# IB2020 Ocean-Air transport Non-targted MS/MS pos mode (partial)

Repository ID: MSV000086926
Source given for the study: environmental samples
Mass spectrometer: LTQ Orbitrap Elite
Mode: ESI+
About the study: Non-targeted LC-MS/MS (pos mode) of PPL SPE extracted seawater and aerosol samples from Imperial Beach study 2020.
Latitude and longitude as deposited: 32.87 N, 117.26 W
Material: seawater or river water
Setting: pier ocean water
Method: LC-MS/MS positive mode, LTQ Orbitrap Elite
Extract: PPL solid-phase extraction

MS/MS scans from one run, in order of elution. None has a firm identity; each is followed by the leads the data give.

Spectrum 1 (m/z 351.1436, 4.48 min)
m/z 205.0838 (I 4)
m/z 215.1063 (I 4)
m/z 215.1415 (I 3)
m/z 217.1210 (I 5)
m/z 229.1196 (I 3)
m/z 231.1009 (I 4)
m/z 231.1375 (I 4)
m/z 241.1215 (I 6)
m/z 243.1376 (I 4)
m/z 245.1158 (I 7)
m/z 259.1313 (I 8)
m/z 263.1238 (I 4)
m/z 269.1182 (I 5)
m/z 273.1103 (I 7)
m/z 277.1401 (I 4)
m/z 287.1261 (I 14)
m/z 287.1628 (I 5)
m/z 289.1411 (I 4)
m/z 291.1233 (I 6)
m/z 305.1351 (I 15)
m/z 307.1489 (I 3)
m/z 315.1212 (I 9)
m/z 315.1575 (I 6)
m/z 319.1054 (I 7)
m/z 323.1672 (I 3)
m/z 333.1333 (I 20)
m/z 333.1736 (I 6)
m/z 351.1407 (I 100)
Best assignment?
Ion C18H23O7+, likely [M+H]+ of C18H22O7; structure open. Estimated probability 0.88.
Fragment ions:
  215.1063 C14H15O2+
  215.1415 C15H19O+
  217.1210 C14H17O2+
  231.1009 C14H15O3+
  231.1375 C15H19O2+
  241.1215 C16H17O2+
  243.1376 C16H19O2+
  245.1158 C15H17O3+
  259.1313 C16H19O3+ loss of C2H4O4
  273.1103 C16H17O4+ loss of C2H6O3
  287.1261 C17H19O4+ loss of CH2O2 + H2O
  315.1212 C18H19O5+ loss of 2 H2O
  333.1333 C18H21O6+ loss of H2O
  351.1407 C18H23O7+ precursor

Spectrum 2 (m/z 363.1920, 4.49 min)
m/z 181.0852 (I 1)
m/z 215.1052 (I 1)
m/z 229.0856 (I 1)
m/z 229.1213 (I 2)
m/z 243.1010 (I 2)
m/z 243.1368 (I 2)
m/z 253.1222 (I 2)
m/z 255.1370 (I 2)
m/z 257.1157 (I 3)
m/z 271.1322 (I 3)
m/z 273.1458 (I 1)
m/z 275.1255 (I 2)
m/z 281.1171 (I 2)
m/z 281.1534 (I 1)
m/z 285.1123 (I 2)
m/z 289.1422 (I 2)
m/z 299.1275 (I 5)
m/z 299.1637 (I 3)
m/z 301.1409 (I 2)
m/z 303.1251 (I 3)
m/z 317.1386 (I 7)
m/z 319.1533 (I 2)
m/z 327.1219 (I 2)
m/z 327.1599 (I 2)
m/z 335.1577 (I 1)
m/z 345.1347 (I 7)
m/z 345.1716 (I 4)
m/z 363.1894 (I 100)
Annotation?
No confident formula. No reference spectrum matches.

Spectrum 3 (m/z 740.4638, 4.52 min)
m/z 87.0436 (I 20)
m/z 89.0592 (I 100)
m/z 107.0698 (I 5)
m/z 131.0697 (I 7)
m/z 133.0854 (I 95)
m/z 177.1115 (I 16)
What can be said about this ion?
[M+NH4]+ of C32H66O17, probably HO-PEG16-OH, OCCOCCOCCOCCOCCOCCOCCOCCOCCOCCOCCOCCOCCOCCOCCOCCO. Likely class: Organooxygen compounds. Estimated probability 0.84.
Ranked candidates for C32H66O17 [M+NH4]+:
  HO-PEG16-OH, OCCOCCOCCOCCOCCOCCOCCOCCOCCOCCOCCOCCOCCOCCOCCOCCO: 0.84
  something else: 0.16
Fragment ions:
  87.0436 C4H7O2+
  89.0592 C4H9O2+ from *CCOCCO
  107.0698 C4H11O3+ from *OCCOCCO
  131.0697 C6H11O3+
  133.0854 C6H13O3+ from *CCOCCOCCO
  177.1115 C8H17O4+ from *CCOCCOCCOCCO

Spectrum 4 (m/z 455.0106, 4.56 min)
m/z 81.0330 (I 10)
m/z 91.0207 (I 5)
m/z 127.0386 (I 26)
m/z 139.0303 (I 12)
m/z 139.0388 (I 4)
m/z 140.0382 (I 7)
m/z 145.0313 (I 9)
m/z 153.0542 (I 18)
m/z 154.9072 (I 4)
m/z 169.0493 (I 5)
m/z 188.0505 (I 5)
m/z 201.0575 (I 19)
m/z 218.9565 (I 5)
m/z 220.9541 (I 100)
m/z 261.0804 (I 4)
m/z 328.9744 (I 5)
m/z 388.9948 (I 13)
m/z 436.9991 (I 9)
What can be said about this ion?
Fragments with one fitting formula: 169.0493 C8H9O4+, 153.0542 C8H9O3+, 127.0386 C6H7O3+, 81.0330 C5H5O+. No confident formula. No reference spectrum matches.

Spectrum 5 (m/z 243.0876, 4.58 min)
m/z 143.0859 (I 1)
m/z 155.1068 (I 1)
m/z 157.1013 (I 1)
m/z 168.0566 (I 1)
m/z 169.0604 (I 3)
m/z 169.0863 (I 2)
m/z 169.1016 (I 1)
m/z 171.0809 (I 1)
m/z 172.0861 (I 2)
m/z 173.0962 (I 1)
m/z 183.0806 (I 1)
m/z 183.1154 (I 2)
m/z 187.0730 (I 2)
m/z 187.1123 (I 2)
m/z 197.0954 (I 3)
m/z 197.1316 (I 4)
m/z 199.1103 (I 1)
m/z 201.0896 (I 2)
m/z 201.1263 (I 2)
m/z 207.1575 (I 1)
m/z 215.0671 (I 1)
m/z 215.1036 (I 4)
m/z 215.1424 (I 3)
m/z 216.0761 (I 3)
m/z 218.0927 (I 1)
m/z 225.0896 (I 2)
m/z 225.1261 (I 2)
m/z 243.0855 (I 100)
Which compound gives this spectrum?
Best ion formula, uncertain: C12H11N4O2+. A better scan would help confirm this.

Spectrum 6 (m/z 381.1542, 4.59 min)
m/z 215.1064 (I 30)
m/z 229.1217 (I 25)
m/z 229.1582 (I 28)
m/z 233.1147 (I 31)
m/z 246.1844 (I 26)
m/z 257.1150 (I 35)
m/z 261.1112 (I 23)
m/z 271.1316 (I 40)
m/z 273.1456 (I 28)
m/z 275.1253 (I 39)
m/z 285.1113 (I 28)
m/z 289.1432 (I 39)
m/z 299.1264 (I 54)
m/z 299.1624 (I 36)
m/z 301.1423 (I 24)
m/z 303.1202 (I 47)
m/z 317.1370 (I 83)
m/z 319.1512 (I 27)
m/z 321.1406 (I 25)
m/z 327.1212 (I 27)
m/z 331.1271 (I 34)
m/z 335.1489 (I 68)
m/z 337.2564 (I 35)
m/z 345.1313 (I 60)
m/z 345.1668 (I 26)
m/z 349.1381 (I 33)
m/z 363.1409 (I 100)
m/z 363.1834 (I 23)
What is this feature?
Mass differences fit 2 H2O to 345.1313, 3 H2O to 327.1212, CH2O2 + H2O to 317.1370. No confident formula. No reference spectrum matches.

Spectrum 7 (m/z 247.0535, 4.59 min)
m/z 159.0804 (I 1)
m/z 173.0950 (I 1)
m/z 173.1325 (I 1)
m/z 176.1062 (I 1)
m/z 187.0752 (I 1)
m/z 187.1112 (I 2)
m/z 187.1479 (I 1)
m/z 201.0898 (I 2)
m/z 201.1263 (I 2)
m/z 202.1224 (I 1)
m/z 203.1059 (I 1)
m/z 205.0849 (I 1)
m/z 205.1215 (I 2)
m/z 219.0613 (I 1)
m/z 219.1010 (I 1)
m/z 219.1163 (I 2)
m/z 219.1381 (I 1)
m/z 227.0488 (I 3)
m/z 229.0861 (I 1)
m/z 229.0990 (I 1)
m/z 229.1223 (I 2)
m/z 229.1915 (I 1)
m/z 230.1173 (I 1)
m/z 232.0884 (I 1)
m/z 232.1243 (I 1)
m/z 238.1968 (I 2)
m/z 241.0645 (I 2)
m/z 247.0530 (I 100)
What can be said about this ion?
No confident formula. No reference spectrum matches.

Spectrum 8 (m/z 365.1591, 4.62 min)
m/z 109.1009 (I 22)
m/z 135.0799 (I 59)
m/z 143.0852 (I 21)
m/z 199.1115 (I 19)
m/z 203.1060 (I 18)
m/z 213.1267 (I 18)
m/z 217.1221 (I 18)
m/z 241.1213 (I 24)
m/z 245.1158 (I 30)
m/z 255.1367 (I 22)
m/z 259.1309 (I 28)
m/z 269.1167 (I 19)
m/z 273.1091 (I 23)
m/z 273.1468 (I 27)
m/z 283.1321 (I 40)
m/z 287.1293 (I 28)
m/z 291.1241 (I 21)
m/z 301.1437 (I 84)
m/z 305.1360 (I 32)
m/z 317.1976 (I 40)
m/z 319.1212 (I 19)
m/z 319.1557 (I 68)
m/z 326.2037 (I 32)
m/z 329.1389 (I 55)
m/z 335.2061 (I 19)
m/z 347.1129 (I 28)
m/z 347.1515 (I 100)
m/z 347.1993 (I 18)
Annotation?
Mass differences fit C2H4O2 to 305.1360, C6H10O5 to 203.1060. Fragments with one fitting formula: 143.0852 C11H11+, 135.0799 C9H11O+, 109.1009 C8H13+. No confident formula. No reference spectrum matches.

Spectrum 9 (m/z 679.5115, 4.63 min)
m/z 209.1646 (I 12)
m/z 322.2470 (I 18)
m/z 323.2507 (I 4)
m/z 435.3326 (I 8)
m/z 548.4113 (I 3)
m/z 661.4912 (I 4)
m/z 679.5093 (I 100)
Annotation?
Best ion formula, uncertain: C36H67N6O6+. A better scan would help confirm this. Estimated probability 0.79.
Fragment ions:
  209.1646 C12H21N2O+
  322.2470 C18H32N3O2+
  435.3326 C24H43N4O3+
  679.5093 C36H67N6O6+ precursor

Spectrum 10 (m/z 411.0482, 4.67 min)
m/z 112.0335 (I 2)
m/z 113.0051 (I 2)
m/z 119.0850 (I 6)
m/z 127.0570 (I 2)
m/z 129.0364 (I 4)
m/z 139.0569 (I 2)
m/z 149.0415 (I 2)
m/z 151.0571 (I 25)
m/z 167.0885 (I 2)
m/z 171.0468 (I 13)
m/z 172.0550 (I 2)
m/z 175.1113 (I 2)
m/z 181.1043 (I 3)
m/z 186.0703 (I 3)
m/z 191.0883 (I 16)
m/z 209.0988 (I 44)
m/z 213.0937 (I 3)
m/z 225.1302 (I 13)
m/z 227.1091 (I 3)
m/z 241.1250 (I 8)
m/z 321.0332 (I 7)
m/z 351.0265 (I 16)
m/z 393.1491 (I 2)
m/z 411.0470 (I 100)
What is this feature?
Mass differences fit C2H4O2 to 351.0265. Fragments with one fitting formula: 119.0850 C9H11+. Formula candidates: C16H20BrN4O2S+ (score 0.34, explains 88%); C19H20ClO4S2+ (score 0.08, explains 88%). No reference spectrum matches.

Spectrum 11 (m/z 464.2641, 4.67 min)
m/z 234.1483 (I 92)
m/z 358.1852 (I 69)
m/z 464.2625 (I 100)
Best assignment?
Best ion formula, uncertain: C25H38NO7+. Estimated probability 0.54.
Fragment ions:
  234.1483 C14H20NO2+
  358.1852 C17H28NO7+
  464.2625 C25H38NO7+ precursor

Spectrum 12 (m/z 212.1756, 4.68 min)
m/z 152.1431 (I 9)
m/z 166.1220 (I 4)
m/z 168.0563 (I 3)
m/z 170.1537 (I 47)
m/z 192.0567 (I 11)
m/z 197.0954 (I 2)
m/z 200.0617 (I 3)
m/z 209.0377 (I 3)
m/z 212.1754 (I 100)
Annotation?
Best ion formula, uncertain: C11H22N3O+. Estimated probability 0.63.
Fragment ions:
  152.1431 C10H18N+ loss of CH4N2O
  166.1220 C10H16NO+ loss of CH6N2
  170.1537 C10H20NO+ loss of CH2N2
  212.1754 C11H22N3O+ precursor

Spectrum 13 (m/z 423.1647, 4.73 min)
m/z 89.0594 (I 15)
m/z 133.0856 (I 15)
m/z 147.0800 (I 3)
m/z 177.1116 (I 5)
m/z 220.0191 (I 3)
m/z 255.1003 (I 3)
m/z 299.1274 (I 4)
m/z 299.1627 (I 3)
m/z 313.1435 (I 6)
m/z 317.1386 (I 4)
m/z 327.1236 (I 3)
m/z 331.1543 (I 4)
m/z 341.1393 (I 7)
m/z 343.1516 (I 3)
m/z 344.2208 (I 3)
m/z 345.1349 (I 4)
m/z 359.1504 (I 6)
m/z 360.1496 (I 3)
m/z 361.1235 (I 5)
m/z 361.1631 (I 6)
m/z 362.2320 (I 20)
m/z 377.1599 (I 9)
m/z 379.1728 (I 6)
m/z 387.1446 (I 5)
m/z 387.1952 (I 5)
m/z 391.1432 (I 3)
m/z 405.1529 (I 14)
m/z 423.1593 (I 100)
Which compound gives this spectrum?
Mass differences fit H2O to 405.1529, CO2 to 379.1728. Fragments with one fitting formula: 133.0856 C6H13O3+, 89.0594 C4H9O2+. Often a marker: 133.0856 (polyethylene glycol unit), 89.0594 (polyethylene glycol unit); isomers are possible. No confident formula. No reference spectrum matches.

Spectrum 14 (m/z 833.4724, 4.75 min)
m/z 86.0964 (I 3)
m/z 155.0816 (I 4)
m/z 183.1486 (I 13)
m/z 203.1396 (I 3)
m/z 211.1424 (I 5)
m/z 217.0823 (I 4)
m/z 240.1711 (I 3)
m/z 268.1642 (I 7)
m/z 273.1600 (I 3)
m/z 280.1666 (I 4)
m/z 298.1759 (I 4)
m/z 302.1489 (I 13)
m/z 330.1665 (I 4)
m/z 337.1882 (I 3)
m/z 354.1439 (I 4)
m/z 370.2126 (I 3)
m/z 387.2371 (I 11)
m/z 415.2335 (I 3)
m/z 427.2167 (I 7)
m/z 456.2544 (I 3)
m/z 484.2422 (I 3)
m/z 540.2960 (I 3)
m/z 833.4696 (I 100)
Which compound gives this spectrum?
Fragments with one fitting formula: 155.0816 C7H11N2O2+, 86.0964 C5H12N+. Often a marker: 86.0964 (leucine or isoleucine immonium); isomers are possible. No confident formula. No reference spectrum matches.

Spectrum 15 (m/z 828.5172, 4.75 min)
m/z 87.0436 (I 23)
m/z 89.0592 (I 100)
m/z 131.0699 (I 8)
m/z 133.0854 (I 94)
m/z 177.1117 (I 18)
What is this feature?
[M+NH4]+ of C36H74O19, probably OCCOCCOCCOCCOCCOCCOCCOCCOCCOCCOCCOCCOCCOCCOCCOCCOCCOCCO. Likely class: Organooxygen compounds. Estimated probability 0.70.
Ranked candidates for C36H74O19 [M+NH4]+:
  OCCOCCOCCOCCOCCOCCOCCOCCOCCOCCOCCOCCOCCOCCOCCOCCOCCOCCO: 0.70
  something else: 0.30
Fragment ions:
  87.0436 C4H7O2+
  89.0592 C4H9O2+ from *CCOCCO
  131.0699 C6H11O3+
  133.0854 C6H13O3+ from *CCOCCOCCO
  177.1117 C8H17O4+ from *CCOCCOCCOCCO

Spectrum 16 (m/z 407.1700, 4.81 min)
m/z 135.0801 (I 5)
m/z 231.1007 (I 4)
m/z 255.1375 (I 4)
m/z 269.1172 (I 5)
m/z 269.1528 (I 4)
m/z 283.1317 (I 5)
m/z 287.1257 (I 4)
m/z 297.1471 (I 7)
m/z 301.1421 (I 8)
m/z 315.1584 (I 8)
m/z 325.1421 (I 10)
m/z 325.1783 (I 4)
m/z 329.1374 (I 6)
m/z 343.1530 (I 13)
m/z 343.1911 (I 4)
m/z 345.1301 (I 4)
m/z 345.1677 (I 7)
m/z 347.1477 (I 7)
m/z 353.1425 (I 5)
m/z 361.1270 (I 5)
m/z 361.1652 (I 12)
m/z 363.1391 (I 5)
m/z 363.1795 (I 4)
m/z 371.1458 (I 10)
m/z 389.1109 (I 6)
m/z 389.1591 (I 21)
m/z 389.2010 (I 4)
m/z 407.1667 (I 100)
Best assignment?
Ion C21H27O8+, likely [M+H]+ of C21H26O8; structure open. Estimated probability 0.77.
Fragment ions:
  135.0801 C9H11O+
  231.1007 C14H15O3+
  255.1375 C17H19O2+
  269.1172 C17H17O3+
  269.1528 C18H21O2+
  283.1317 C18H19O3+
  297.1471 C19H21O3+
  301.1421 C18H21O4+
  315.1584 C19H23O4+ loss of C2H4O4
  325.1421 C20H21O4+ loss of CH6O4
  329.1374 C19H21O5+ loss of C2H6O3
  343.1530 C20H23O5+ loss of CH2O2 + H2O
  345.1677 C20H25O5+ loss of CH2O3
  347.1477 C19H23O6+ loss of C2H4O2
  361.1270 C19H21O7+ loss of C2H6O
  363.1795 C20H27O6+ loss of CO2
  389.1591 C21H25O7+ loss of H2O
  407.1667 C21H27O8+ precursor

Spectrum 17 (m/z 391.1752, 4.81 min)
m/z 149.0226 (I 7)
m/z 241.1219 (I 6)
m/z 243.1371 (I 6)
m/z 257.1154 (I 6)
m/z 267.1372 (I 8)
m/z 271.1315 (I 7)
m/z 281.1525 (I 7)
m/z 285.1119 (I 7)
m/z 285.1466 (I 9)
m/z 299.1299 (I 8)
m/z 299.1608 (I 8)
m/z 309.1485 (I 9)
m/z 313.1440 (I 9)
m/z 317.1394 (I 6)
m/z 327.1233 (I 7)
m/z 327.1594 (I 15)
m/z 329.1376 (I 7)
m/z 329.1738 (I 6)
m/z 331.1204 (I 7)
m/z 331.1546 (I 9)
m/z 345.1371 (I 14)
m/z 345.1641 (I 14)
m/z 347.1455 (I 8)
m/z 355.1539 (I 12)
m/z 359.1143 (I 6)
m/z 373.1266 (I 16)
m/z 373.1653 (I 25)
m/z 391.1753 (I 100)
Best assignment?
Ion C21H27O7+, likely [M+H]+ of C21H26O7; structure open.

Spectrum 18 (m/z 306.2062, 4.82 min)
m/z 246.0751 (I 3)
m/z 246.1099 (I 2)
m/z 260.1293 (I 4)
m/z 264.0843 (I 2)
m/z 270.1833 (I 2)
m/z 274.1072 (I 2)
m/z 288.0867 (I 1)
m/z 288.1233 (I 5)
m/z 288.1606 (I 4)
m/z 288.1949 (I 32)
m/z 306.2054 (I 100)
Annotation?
Mass differences fit H2O to 288.1949. Formula candidates: C18H28NO3+ (score 0.64, explains 22%). The first would be C18H27NO3 as [M+H]+. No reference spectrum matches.

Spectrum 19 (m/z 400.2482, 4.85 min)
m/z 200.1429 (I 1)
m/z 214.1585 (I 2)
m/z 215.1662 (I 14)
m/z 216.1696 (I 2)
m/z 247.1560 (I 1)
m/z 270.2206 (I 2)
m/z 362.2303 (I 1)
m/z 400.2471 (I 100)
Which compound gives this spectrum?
Best ion formula, uncertain: C24H34NO4+. A better scan would help confirm this. Estimated probability 0.79.
Fragment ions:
  200.1429 C14H18N+
  214.1585 C15H20N+
  215.1662 C15H21N+•
  270.2206 C19H28N+
  362.2303 C21H32NO4+ loss of C3H2
  400.2471 C24H34NO4+ precursor
